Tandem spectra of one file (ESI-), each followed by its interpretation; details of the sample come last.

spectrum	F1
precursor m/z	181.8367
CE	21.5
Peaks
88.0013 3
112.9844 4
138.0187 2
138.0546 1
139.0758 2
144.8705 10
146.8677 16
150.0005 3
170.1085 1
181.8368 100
Likely inorganic or metal-containing ion. Confidence 0.80. Eluted at 31.7 min.

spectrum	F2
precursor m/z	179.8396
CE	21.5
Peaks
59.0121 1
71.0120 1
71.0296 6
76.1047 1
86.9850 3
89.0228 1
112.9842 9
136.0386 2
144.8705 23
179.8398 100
Likely inorganic or metal-containing ion. Confidence 0.80. Eluted at 31.7 min.

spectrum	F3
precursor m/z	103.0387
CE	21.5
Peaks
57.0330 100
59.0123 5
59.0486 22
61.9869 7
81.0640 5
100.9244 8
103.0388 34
Precursor loses CO2 to 59.0486, CH2O2 to 57.0330. Eluted at 31.7 min.

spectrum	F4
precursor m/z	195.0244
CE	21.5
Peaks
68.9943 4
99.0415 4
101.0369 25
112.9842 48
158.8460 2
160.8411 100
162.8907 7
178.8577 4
Likely inorganic or metal-containing ion. Confidence 0.80. Eluted at 31.7 min.

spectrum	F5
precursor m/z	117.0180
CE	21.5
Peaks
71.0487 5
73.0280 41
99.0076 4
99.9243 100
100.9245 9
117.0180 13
Likely inorganic or metal-containing ion. Confidence 0.80. The spectrum may be mixed. Eluted at 31.7 min.

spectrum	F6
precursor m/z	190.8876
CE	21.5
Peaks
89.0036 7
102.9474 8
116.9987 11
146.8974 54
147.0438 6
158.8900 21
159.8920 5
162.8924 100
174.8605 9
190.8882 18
Likely inorganic or metal-containing ion. Confidence 0.80. Eluted at 31.7 min.

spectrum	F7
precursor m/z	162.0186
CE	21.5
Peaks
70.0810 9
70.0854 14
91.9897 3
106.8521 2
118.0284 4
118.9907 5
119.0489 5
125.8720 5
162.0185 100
Likely inorganic or metal-containing ion. A better scan would help confirm this. Confidence 0.78. Eluted at 31.7 min.

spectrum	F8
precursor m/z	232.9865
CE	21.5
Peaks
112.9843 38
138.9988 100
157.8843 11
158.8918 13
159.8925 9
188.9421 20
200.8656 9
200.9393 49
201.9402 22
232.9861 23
Likely inorganic or metal-containing ion. Confidence 0.80. The spectrum may be mixed. Eluted at 31.7 min.

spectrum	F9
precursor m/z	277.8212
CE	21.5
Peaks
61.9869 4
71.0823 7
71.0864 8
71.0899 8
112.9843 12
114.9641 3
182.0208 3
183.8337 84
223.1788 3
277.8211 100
Likely inorganic or metal-containing ion. Confidence 0.80. Eluted at 31.7 min.

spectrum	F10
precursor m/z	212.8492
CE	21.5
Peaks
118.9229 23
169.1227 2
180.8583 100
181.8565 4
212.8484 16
Likely inorganic or metal-containing ion. Confidence 0.80. The spectrum may be mixed. Eluted at 31.7 min.

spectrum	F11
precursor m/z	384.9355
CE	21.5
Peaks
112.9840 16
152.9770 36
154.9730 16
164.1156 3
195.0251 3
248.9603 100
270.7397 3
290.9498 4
Likely inorganic or metal-containing ion. Confidence 0.80. Eluted at 31.7 min.

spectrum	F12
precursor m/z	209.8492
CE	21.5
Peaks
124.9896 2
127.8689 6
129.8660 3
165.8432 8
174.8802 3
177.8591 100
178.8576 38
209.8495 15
Likely inorganic or metal-containing ion. Confidence 0.80. Eluted at 31.7 min.

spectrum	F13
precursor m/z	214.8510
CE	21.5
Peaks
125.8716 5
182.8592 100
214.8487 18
Likely inorganic or metal-containing ion. A better scan would help confirm this. Confidence 0.78. The spectrum may be mixed. Eluted at 31.7 min.

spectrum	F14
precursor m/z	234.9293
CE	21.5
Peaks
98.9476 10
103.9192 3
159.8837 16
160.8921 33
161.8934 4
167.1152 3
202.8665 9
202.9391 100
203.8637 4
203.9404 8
Likely inorganic or metal-containing ion. Confidence 0.80. Eluted at 31.7 min.

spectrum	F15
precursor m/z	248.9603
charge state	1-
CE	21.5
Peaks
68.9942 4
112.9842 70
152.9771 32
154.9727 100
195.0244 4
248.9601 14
Likely inorganic or metal-containing ion. Confidence 0.80. Eluted at 31.7 min.

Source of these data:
Organism: Solanum lycopersicum
MS platform: Thermo Q Exactive Plus Orbitrap
Preparation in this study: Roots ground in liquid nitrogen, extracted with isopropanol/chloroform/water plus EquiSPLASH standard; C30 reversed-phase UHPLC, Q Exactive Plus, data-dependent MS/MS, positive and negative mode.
Sample: treatment: control (no waterlogging); strain: Moneymaker; method: C30 reversed phase, negative mode; extract: isopropanol/chloroform/methanol lipid extraction; material: roots
Dataset: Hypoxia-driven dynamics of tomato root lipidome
